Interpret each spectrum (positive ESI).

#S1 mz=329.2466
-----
91.0523,80%
93.0692,41% [C7H9+]
95.0852,22% [C7H11+]
105.0695,91% [C8H9+]
107.0857,53% [C8H11+]
117.0689,32% [C9H9+]
119.0840,43%
131.0858,92% [C10H11+]
133.0996,56%
143.0853,23% [C11H11+]
145.1018,100% [C11H13+]
147.1179,25%
159.1191,30%
173.1319,38% [C13H17+]
-----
A weak lead: FA 22:6, C22H32O2, [M+H]+. RT 8.2 min.

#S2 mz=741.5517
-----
184.0722,15% [C5H15NO4P+]
265.2503,20% [C18H33O+]
306.2787,9% [C20H36NO+]
379.2809,65%
380.2824,100%
381.2845,82%
382.2911,26%
385.2638,33%
385.7597,23%
386.2606,21%
386.7610,7%
413.2180,25% [C20H34N2O5P+]
414.2243,8%
415.2125,10%
-----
Ion formula probably C41H78N2O7P+. Another ion of the same compound would help confirm this. RT 8.3 min.

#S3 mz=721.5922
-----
177.0524,4%
184.0721,22% [C9H12O4+•]
185.0737,7%
361.2678,5%
365.3019,100%
366.3041,28%
367.3100,4%
377.2661,26%
378.2585,6%
379.2820,23%
380.2773,5%
438.3001,5%
542.4849,4%
719.5200,5%
-----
Ion formula probably C42H82NaO7+. Another ion of the same compound would help confirm this. RT 8.7 min.

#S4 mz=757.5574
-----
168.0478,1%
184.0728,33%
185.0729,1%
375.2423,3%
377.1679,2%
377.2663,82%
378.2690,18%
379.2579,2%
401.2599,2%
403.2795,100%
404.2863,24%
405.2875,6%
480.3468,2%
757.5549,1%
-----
Ion formula probably C42H79NO8P+. What was isolated is the M+1 isotope of that ion. RT 8.0 min.

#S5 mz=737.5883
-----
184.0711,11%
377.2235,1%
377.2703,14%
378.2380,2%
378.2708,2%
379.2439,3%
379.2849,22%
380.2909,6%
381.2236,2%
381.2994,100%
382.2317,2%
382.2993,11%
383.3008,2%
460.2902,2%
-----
Ranked ion formulas (unconfirmed): C39H81N2O10+ (score 0.19, explains 85%). RT 8.9 min.

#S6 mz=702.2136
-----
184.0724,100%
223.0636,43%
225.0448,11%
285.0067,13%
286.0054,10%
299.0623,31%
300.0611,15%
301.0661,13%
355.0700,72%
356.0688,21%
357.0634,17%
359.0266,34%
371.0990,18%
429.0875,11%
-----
Likely siloxane background ion. RT 9.8 min.

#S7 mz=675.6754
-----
111.1174,10% [C8H15+]
114.0896,11%
125.0936,10%
139.1116,8% [C9H15O+]
142.1229,8% [C8H16NO+]
149.1362,14%
156.1397,9%
184.1672,8%
191.1814,8%
303.3051,19% [C22H39+]
321.3145,26% [C22H41O+]
322.3195,14%
338.3400,100% [C22H44NO+]
339.3521,11%
-----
Ion formula probably C44H87N2O2+. RT 9.7 min.

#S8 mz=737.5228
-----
245.2262,32% [C18H29+]
263.2356,97% [C18H31O+]
337.2730,30% [C21H37O3+]
377.2658,68%
378.2673,85%
379.2712,100%
380.2752,30%
383.2438,80%
383.7469,44%
384.2456,37%
384.7452,17%
409.1998,47% [C21H32NO5P+•]
410.2097,18% [C21H33NO5P+]
411.2031,45% [C20H32N2O5P+]
-----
A weak lead: SM 36:6;O3, C41H73N2O7P, [M+H]+. A better scan would help confirm this. RT 7.7 min.

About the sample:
Species: Mus musculus
Acquired on: maXis
Material: stomach
Method: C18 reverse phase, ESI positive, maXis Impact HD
Extract: methanol-water (7:3)
Health: healthy
Treatment: gavage of Taurocholic acid
Background: antibiotic treated (ampicillin, vancomycin, neomycin, metronidazole)
Project: Antibiotic Mice All Tissue
